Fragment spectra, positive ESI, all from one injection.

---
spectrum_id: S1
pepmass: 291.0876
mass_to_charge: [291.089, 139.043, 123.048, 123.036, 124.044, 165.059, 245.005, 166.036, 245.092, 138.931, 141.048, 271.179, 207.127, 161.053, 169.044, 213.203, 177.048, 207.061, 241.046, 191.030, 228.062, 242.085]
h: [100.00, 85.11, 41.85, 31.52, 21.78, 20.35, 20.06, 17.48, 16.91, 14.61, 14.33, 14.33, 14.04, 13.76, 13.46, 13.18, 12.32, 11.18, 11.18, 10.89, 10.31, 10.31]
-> Tentative composition C15H15O6+. Some main peaks are unassigned, so the spectrum may be mixed. RT = 2.0 min

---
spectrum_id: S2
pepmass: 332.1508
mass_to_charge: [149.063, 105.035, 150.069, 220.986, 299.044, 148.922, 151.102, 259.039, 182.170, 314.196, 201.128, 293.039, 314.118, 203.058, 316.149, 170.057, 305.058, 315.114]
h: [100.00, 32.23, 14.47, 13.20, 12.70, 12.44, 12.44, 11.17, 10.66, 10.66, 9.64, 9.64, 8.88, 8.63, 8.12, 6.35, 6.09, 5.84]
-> Composition C18H22NO5+; not identified further. A better scan would help confirm this. Some main peaks are unassigned, so the spectrum may be mixed. RT = 2.0 min

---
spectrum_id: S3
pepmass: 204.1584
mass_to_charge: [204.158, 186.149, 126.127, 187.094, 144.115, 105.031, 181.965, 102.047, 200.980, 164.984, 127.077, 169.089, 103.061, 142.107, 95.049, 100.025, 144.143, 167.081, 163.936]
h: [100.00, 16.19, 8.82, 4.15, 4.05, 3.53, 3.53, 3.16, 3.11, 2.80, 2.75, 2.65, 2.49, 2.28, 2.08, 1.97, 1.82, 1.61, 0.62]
assignment: ["C10H22NO3+ (precursor)", "C10H20NO2+ loss of H2O", "C8H16N+ loss of C2H6O3", null, null, null, null, null, null, null, "C7H11O2+ loss of C3H11NO", null, null, null, "C6H7O+", null, null, null, null]
-> Tentative composition C10H22NO3+. Confidence 0.64. RT = 2.2 min

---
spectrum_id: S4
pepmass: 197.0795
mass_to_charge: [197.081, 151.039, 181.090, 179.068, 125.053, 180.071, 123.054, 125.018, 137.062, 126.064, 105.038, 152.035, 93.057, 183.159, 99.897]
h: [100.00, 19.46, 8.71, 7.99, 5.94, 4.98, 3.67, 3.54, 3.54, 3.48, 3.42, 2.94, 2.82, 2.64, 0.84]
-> Tentative composition C10H13O4+. RT = 2.2 min

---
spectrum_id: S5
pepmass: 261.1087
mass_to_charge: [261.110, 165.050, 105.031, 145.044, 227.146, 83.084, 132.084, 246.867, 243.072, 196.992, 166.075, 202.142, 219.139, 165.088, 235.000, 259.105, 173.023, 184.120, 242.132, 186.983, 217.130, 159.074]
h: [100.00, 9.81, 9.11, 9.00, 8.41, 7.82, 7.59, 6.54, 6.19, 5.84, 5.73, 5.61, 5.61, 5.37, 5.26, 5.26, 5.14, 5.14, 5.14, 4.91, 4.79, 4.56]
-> Composition C13H18NaO4+; not identified further. Another ion of the same compound would help confirm this. RT = 2.0 min

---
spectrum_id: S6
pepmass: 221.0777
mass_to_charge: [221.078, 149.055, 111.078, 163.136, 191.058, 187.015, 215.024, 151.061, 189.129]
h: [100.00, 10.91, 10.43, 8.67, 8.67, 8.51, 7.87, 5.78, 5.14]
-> Tentative composition C10H14NaO4+. Another ion of the same compound would help confirm this. RT = 2.2 min

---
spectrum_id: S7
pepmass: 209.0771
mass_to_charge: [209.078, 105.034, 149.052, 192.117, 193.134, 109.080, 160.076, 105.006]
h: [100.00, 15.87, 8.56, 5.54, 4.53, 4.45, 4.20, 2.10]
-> Tentative composition C9H14NaO4+. A better scan would help confirm this. RT = 2.2 min

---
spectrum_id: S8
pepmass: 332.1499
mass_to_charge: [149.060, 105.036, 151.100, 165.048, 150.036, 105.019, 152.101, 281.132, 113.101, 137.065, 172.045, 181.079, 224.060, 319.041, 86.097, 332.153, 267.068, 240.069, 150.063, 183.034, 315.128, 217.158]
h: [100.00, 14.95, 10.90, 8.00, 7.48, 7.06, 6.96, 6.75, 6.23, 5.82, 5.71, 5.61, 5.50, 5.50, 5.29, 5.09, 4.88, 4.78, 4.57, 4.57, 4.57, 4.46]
assignment: ["C9H9O2+", null, null, null, null, "C3H5O4+", null, null, null, null, null, null, null, null, "C5H12N+", "C18H22NO5+ (precursor)", null, null, null, null, null, "C15H21O+"]
-> Composition C18H22NO5+; not identified further. A better scan would help confirm this. Confidence 0.96. RT = 2.1 min.
Ranked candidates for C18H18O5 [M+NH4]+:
  Diethylene glycol dibenzoate, O=C(OCCOCCOC(=O)c1ccccc1)c1ccccc1 (30%)
  none of these (70%)

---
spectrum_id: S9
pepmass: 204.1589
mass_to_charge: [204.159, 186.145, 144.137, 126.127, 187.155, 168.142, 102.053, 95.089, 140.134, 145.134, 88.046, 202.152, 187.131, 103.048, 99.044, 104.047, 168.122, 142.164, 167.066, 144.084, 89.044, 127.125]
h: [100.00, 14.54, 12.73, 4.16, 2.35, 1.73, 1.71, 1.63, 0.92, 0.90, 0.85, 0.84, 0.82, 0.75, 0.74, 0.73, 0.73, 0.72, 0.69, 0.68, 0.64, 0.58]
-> Composition C10H22NO3+; not identified further. A better scan would help confirm this. RT = 2.1 min

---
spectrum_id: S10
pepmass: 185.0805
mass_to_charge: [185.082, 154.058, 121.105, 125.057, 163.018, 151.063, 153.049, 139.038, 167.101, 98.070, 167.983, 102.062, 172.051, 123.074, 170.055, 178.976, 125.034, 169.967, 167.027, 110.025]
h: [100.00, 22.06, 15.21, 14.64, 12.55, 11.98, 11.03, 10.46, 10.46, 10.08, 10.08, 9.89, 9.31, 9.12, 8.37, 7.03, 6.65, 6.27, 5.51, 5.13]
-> Tentative composition C9H13O4+. A better scan would help confirm this. RT = 2.3 min

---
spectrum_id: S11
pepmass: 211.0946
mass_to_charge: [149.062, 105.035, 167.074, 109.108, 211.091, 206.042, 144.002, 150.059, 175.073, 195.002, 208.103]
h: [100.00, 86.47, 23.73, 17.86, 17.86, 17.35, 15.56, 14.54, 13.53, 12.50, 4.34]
assignment: ["C9H9O2+ (piece *CCOC(=O)c1ccccc1)", "C7H5O+ benzoyl", null, null, null, null, null, null, null, null, null]
-> Likely 2-(2-Hydroxyethoxy)ethyl benzoate, O=C(OCCOCCO)c1ccccc1 (C11H14O4, [M+H]+). Likely class: Benzene and substituted derivatives. A better scan would help confirm this. Confidence 0.76. RT = 2.0 min.
Ranked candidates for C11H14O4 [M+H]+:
  2-(2-Hydroxyethoxy)ethyl benzoate, O=C(OCCOCCO)c1ccccc1 (76%)
  none of these (24%)

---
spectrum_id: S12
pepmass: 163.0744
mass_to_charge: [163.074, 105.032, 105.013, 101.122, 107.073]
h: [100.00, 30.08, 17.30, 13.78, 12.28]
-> Tentative composition C10H11O2+. RT = 2.1 min

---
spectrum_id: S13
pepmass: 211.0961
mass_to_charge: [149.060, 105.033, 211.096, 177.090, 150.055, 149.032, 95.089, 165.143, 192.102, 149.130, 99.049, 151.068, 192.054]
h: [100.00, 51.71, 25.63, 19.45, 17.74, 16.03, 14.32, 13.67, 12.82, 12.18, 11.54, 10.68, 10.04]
assignment: ["C9H9O2+ (piece *CCOC(=O)c1ccccc1)", "C7H5O+ benzoyl", "C11H15O4+ (precursor)", null, null, null, null, null, null, null, null, null, null]
-> Likely 2-(2-Hydroxyethoxy)ethyl benzoate, O=C(OCCOCCO)c1ccccc1 (C11H14O4, [M+H]+). A better scan would help confirm this. Confidence 0.77. RT = 2.1 min.
Ranked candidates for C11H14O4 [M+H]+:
  2-(2-Hydroxyethoxy)ethyl benzoate, O=C(OCCOCCO)c1ccccc1 (77%)
  none of these (23%)

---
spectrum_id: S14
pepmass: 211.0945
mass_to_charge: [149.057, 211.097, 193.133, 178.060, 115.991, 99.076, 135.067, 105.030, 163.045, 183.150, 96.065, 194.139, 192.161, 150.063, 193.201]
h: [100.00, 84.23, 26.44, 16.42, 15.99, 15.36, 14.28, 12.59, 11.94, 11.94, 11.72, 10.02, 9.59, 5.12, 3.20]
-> Composition C11H15O4+; not identified further. A better scan would help confirm this. Some main peaks are unassigned, so the spectrum may be mixed. RT = 2.1 min

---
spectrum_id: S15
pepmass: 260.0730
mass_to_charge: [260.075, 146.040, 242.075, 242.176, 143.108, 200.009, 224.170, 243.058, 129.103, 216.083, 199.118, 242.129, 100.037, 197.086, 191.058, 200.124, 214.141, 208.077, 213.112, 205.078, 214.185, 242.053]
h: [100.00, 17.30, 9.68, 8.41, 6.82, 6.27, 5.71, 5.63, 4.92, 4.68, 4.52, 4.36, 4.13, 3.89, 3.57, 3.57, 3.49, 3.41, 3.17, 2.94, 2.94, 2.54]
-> Precursor loses CO2 to 216.083. Small ions: 143.108 C8H15O2+. RT = 2.1 min

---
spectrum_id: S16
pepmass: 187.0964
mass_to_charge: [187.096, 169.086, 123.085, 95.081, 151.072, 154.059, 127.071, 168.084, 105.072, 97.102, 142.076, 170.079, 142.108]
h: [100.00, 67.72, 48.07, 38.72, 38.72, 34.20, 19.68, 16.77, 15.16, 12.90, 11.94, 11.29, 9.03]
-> Tentative composition C9H15O4+. RT = 2.2 min

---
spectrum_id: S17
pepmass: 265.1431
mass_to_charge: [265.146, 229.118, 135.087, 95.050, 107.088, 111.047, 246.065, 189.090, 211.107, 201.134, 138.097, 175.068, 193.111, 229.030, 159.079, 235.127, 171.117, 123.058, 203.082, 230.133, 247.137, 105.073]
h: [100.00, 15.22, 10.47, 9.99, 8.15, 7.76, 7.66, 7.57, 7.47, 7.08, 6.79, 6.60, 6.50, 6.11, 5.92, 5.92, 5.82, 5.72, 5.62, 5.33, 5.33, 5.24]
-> Tentative composition C15H21O4+. RT = 2.0 min

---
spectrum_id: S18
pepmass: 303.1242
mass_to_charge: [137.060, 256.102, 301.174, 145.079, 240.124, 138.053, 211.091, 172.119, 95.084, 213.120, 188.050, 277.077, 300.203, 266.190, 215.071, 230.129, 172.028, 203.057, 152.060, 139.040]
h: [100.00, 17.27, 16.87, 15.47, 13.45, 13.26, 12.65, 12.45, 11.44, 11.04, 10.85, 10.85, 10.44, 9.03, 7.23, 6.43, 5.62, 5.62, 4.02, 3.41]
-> Composition C17H19O5+; not identified further. A better scan would help confirm this. RT = 2.2 min

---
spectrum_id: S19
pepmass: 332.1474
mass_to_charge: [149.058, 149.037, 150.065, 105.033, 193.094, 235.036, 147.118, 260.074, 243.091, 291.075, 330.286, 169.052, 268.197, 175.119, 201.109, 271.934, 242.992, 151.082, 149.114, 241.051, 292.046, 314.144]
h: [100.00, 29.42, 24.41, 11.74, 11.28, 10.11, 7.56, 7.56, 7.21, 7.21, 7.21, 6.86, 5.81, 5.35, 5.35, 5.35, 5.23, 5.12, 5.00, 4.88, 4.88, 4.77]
assignment: ["C9H9O2+", null, null, "C7H5O+", null, null, "C11H15+", null, null, null, null, null, null, null, null, null, null, null, null, null, null, null]
-> C18H22NO5+; most likely C18H18O5 as [M+NH4]+. No structure assigned. A better scan would help confirm this. Confidence 0.71. RT = 2.1 min.
Ranked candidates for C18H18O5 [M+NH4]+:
  Diethylene glycol dibenzoate, O=C(OCCOCCOC(=O)c1ccccc1)c1ccccc1 (32%)
  none of these (68%)

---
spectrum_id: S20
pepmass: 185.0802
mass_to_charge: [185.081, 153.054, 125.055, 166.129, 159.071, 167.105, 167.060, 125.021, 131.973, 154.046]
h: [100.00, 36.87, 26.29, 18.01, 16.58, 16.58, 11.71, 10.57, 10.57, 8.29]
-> Tentative composition C9H13O4+. RT = 2.1 min

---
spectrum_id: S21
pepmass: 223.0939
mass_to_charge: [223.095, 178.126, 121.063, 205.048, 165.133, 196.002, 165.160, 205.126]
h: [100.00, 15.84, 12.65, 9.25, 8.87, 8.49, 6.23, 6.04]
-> Tentative composition C10H16NaO4+. Another ion of the same compound would help confirm this. RT = 2.0 min

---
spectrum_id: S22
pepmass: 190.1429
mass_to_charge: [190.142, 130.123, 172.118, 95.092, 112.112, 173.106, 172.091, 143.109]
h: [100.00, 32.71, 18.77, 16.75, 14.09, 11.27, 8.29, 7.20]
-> Tentative composition C9H20NO3+. RT = 2.1 min

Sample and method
Species: Homo sapiens
Acquired on: maXis
Sample metadata: treatment: decomposition of donor body outdoors; clinical group: deceased; extract: 80% methanol; method: reverse phase C18, positive ESI, maXis II; material: skin swab
Study: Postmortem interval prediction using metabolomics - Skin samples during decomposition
